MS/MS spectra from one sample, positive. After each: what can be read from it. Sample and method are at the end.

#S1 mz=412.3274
[89.060; 7 C4H9O2+ / 93.070; 7 C7H9+ / 95.050; 6 C6H7O+ / 99.045; 7 C5H7O2+ / 99.081; 6 C6H11O+ / 107.086; 7 C8H11+ / 109.066; 7 / 114.092; 83 / 115.076; 12 C6H11O2+ / 115.096; 6 / 117.091; 100 C6H13O2+ / 118.096; 6 / 123.081; 7 C8H11O+ / 125.098; 10 / 135.082; 6 / 149.096; 6 C10H13O+ / 175.133; 43 C9H19O3+ / 209.167; 6 / 228.159; 10 / 233.174; 14 / 367.269; 33 C18H39O7+ / 368.272; 9]
Result: Ion formula probably C20H46NO7+. It comes off at 195 s.

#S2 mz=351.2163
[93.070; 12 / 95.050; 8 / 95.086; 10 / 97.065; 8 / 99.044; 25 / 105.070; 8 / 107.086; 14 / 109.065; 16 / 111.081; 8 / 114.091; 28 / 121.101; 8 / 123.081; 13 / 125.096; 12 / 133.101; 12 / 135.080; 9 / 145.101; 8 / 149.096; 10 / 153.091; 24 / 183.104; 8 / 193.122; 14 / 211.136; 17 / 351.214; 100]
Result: Small ions: 145.101 C11H13+, 125.096 C8H13O+, 123.081 C8H11O+, 121.101 C9H13+, 114.091 C6H12NO+, 111.081 C7H11O+, 109.065 C7H9O+, 107.086 C8H11+, 105.070 C8H9+, 99.044 C5H7O2+, 97.065 C6H9O+, 95.086 C7H11+, 95.050 C6H7O+, 93.070 C7H9+. No formula scored well. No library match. It comes off at 198 s.

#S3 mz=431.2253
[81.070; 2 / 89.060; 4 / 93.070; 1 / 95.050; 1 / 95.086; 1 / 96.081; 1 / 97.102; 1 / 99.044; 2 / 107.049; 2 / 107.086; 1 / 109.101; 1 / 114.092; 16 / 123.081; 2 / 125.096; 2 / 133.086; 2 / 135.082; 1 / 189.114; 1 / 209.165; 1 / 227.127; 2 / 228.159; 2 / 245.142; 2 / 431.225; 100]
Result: Ion formula probably C19H36NaO9+. Another ion of the same compound would help confirm this. It comes off at 199 s.

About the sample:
Listed for the study as a whole: Homo sapiens, environmental samples
MS platform: Orbitrap (Q-Exactive)
Preparation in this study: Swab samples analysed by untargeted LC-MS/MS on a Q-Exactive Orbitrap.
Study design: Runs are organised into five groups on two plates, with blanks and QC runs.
Material: swab
Repository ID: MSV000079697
